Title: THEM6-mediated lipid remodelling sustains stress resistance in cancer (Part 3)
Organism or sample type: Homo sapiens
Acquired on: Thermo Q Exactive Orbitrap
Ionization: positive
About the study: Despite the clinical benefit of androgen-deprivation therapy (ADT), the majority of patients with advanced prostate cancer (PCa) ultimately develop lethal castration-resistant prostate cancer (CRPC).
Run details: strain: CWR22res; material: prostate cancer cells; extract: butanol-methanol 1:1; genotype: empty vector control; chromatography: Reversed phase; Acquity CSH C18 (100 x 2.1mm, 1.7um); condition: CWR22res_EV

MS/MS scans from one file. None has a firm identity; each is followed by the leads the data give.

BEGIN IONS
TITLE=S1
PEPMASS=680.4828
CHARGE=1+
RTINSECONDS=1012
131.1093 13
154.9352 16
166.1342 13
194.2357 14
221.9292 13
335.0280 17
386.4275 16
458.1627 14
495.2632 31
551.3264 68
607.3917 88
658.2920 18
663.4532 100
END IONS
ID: Tentatively Tris(2,4-di-tert-butylphenyl)phosphate, CC(C)(C)c1ccc(OP(=O)(Oc2ccc(C(C)(C)C)cc2C(C)(C)C)Oc2ccc(C(C)(C)C)cc2C(C)(C)C)c(C(C)(C)C)c1 (C42H63O4P, [M+NH4]+). Class: Organic phosphoric acids and derivatives.
Peak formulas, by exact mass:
m/z 495.2632 C30H40O4P+
m/z 551.3264 C34H48O4P+
m/z 607.3917 C38H56O4P+ (C4H11N lost)
m/z 663.4532 C42H64O4P+ (NH3 lost)
Possible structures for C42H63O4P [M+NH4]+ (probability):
Tris(2,4-di-tert-butylphenyl)phosphate, CC(C)(C)c1ccc(OP(=O)(Oc2ccc(C(C)(C)C)cc2C(C)(C)C)Oc2ccc(C(C)(C)C)cc2C(C)(C)C)c(C(C)(C)C)c1 0.69
something else 0.31

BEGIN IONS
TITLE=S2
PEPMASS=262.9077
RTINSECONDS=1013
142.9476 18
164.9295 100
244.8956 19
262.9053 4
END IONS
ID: Likely inorganic or metal-containing ion.

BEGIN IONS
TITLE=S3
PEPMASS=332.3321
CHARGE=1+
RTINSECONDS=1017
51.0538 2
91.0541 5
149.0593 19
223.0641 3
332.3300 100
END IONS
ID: The ion is C23H42N+. This scan alone may not settle the call.

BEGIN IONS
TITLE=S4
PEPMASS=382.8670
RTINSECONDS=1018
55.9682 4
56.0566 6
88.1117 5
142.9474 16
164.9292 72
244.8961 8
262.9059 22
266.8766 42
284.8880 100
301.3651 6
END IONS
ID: Likely inorganic or metal-containing ion.

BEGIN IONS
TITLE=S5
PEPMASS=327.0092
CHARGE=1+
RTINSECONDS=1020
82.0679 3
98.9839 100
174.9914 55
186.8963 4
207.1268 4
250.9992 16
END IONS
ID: Ion formula probably C9H19Cl3O4P+.
Possible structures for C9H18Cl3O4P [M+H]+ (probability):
Tris(2-chloropropyl) phosphate, CC(Cl)COP(=O)(OCC(C)Cl)OCC(C)Cl 0.39
Tris(1-chloro-2-propyl)phosphate, CC(CCl)OP(=O)(OC(C)CCl)OC(C)CCl 0.17
bis(1-chloropropan-2-yl) 2-chloropropyl phosphate, CC(Cl)COP(=O)(OC(C)CCl)OC(C)CCl 0.06
1-chloropropan-2-yl bis(2-chloropropyl) phosphate, CC(Cl)COP(=O)(OCC(C)Cl)OC(C)CCl 0.04
Tris(3-chloropropyl) phosphate, O=P(OCCCCl)(OCCCCl)OCCCCl 0.04
something else 0.30

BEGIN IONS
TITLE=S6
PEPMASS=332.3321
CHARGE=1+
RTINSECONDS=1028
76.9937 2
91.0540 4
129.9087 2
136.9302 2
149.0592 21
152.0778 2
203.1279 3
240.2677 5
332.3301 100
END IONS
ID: The ion is C23H42N+.

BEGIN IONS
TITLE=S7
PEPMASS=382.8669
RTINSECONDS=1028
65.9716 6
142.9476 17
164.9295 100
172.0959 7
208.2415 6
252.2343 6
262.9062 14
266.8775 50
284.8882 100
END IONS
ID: Likely inorganic or metal-containing ion.

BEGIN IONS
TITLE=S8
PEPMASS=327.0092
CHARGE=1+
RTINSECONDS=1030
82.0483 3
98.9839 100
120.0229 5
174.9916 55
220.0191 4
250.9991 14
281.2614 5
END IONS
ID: Ion formula probably C9H19Cl3O4P+.
Possible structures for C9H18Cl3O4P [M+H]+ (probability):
Tris(2-chloropropyl) phosphate, CC(Cl)COP(=O)(OCC(C)Cl)OCC(C)Cl 0.39
Tris(1-chloro-2-propyl)phosphate, CC(CCl)OP(=O)(OC(C)CCl)OC(C)CCl 0.17
bis(1-chloropropan-2-yl) 2-chloropropyl phosphate, CC(Cl)COP(=O)(OC(C)CCl)OC(C)CCl 0.06
1-chloropropan-2-yl bis(2-chloropropyl) phosphate, CC(Cl)COP(=O)(OCC(C)Cl)OC(C)CCl 0.04
Tris(3-chloropropyl) phosphate, O=P(OCCCCl)(OCCCCl)OCCCCl 0.04
something else 0.30

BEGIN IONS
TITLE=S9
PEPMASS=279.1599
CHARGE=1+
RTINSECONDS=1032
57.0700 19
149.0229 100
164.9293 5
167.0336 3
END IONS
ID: Tentatively Dibutyl phthalate, CCCCOC(=O)c1ccccc1C(=O)OCCCC or a related isomer (C16H22O4, [M+H]+). Class: Benzene and substituted derivatives.
Peak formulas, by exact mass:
m/z 57.0700 C4H9+
m/z 149.0229 C8H5O3+
Possible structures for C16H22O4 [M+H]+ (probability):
Dibutyl phthalate, CCCCOC(=O)c1ccccc1C(=O)OCCCC 0.55
Diisobutyl phthalate, CC(C)COC(=O)c1ccccc1C(=O)OCC(C)C 0.11
something else 0.34

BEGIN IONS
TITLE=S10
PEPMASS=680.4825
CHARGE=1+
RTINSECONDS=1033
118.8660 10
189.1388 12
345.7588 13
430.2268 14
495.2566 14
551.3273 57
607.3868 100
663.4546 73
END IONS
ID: [M+NH4]+ of C42H63O4P, probably Tris(2,4-di-tert-butylphenyl)phosphate, CC(C)(C)c1ccc(OP(=O)(Oc2ccc(C(C)(C)C)cc2C(C)(C)C)Oc2ccc(C(C)(C)C)cc2C(C)(C)C)c(C(C)(C)C)c1. Class: Organic phosphoric acids and derivatives.
Peak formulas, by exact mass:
m/z 430.2268 C25H35O4P+•
m/z 551.3273 C34H48O4P+
m/z 607.3868 C38H56O4P+ (C4H11N lost)
m/z 663.4546 C42H64O4P+ (NH3 lost)
Possible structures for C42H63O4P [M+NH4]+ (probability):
Tris(2,4-di-tert-butylphenyl)phosphate, CC(C)(C)c1ccc(OP(=O)(Oc2ccc(C(C)(C)C)cc2C(C)(C)C)Oc2ccc(C(C)(C)C)cc2C(C)(C)C)c(C(C)(C)C)c1 0.71
tris(3,5-ditert-butylphenyl) phosphate, CC(C)(C)c1cc(OP(=O)(Oc2cc(C(C)(C)C)cc(C(C)(C)C)c2)Oc2cc(C(C)(C)C)cc(C(C)(C)C)c2)cc(C(C)(C)C)c1 0.04
something else 0.25

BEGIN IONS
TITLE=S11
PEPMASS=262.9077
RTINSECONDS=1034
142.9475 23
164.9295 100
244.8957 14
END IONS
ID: Likely inorganic or metal-containing ion.

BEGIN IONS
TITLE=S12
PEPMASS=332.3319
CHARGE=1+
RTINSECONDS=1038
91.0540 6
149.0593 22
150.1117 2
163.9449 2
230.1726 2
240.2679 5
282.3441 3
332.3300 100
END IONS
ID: The ion is C23H42N+.

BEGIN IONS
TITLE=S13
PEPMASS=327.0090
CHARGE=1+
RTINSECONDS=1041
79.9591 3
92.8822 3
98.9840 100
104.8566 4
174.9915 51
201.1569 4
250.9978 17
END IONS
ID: Ion formula probably C9H19Cl3O4P+.

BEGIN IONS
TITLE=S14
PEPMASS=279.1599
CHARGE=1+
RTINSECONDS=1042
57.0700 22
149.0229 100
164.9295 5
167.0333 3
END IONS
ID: Tentatively Dibutyl phthalate, CCCCOC(=O)c1ccccc1C(=O)OCCCC or a related isomer (C16H22O4, [M+H]+). Class: Benzene and substituted derivatives.
Peak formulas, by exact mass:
m/z 57.0700 C4H9+
m/z 149.0229 C8H5O3+
Possible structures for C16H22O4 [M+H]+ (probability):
Dibutyl phthalate, CCCCOC(=O)c1ccccc1C(=O)OCCCC 0.55
Diisobutyl phthalate, CC(C)COC(=O)c1ccccc1C(=O)OCC(C)C 0.11
something else 0.34

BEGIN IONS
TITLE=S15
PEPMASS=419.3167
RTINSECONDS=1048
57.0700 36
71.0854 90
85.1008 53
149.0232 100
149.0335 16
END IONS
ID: Tentative formulas, best first: C26H43O4+ (89% of fragment height). If right, neutral C26H42O4, [M+H]+. If C26H43O4+: fragments: 149.0232 C8H5O3+, 85.1008 C6H13+, 71.0854 C5H11+, 57.0700 C4H9+. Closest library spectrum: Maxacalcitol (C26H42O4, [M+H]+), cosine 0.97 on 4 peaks; too weak to name it.

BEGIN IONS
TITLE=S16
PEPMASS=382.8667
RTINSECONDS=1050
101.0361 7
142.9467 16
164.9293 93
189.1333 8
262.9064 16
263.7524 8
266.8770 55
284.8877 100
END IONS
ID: Likely inorganic or metal-containing ion.

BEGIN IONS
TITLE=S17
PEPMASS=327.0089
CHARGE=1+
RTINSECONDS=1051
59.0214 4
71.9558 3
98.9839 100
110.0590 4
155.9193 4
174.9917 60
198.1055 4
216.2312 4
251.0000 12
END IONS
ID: Ion formula probably C9H19Cl3O4P+.
Possible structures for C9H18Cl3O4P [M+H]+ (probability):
Tris(2-chloropropyl) phosphate, CC(Cl)COP(=O)(OCC(C)Cl)OCC(C)Cl 0.39
Tris(1-chloro-2-propyl)phosphate, CC(CCl)OP(=O)(OC(C)CCl)OC(C)CCl 0.17
bis(1-chloropropan-2-yl) 2-chloropropyl phosphate, CC(Cl)COP(=O)(OC(C)CCl)OC(C)CCl 0.06
1-chloropropan-2-yl bis(2-chloropropyl) phosphate, CC(Cl)COP(=O)(OCC(C)Cl)OC(C)CCl 0.04
Tris(3-chloropropyl) phosphate, O=P(OCCCCl)(OCCCCl)OCCCCl 0.04
something else 0.30

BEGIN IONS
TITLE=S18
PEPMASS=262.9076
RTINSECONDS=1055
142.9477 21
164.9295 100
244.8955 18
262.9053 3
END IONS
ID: Likely inorganic or metal-containing ion.

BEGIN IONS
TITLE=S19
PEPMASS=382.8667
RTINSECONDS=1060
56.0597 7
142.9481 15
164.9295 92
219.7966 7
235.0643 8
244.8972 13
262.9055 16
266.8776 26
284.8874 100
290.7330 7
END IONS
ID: Likely inorganic or metal-containing ion.

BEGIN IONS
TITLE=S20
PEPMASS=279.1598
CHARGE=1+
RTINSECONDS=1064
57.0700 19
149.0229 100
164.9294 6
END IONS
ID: Tentatively Dibutyl phthalate, CCCCOC(=O)c1ccccc1C(=O)OCCCC or a related isomer (C16H22O4, [M+H]+). Class: Benzene and substituted derivatives.
Peak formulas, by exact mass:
m/z 57.0700 C4H9+
m/z 149.0229 C8H5O3+
Possible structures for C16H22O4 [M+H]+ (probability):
Dibutyl phthalate, CCCCOC(=O)c1ccccc1C(=O)OCCCC 0.55
Diisobutyl phthalate, CC(C)COC(=O)c1ccccc1C(=O)OCC(C)C 0.11
something else 0.34

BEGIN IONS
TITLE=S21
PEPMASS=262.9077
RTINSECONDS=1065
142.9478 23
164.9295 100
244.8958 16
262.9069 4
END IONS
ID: Likely inorganic or metal-containing ion.

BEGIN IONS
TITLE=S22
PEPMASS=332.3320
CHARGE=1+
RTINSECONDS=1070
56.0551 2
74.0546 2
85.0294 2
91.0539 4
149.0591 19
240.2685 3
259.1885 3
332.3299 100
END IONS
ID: The ion is C23H42N+.

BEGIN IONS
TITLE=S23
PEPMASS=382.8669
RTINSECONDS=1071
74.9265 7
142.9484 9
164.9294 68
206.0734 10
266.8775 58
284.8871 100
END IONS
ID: Likely inorganic or metal-containing ion.

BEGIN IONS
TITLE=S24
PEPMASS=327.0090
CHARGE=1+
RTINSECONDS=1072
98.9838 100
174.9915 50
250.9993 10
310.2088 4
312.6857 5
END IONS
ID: Ion formula probably C9H19Cl3O4P+.
Possible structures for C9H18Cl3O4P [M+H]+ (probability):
Tris(2-chloropropyl) phosphate, CC(Cl)COP(=O)(OCC(C)Cl)OCC(C)Cl 0.39
Tris(1-chloro-2-propyl)phosphate, CC(CCl)OP(=O)(OC(C)CCl)OC(C)CCl 0.17
bis(1-chloropropan-2-yl) 2-chloropropyl phosphate, CC(Cl)COP(=O)(OC(C)CCl)OC(C)CCl 0.06
1-chloropropan-2-yl bis(2-chloropropyl) phosphate, CC(Cl)COP(=O)(OCC(C)Cl)OC(C)CCl 0.04
Tris(3-chloropropyl) phosphate, O=P(OCCCCl)(OCCCCl)OCCCCl 0.04
something else 0.30

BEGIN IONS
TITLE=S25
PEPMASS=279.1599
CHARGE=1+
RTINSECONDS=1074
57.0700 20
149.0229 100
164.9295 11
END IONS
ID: Tentatively Dibutyl phthalate, CCCCOC(=O)c1ccccc1C(=O)OCCCC or a related isomer (C16H22O4, [M+H]+).
Peak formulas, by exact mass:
m/z 57.0700 C4H9+
m/z 149.0229 C8H5O3+
Possible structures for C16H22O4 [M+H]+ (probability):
Dibutyl phthalate, CCCCOC(=O)c1ccccc1C(=O)OCCCC 0.55
Diisobutyl phthalate, CC(C)COC(=O)c1ccccc1C(=O)OCC(C)C 0.11
something else 0.34

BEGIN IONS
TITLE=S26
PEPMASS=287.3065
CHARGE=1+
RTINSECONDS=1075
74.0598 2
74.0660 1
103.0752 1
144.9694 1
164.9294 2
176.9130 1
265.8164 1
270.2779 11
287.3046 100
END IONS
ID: Tentative formulas, best first: C17H39N2O+ (41% of fragment height). If right, neutral C17H38N2O, [M+H]+. If C17H39N2O+: main product ions: 270.2779 C17H36NO+, 74.0598 C3H8NO+.

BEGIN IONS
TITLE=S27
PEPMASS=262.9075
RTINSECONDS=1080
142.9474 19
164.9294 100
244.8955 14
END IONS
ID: Likely inorganic or metal-containing ion.

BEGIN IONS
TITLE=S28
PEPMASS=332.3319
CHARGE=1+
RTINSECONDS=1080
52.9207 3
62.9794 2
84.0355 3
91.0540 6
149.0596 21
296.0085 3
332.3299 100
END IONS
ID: The ion is C23H42N+. This scan alone may not settle the call.

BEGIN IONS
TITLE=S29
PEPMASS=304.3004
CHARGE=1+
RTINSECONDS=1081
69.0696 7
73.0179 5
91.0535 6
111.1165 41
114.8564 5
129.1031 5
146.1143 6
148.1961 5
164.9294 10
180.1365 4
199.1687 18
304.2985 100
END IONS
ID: Unknown.
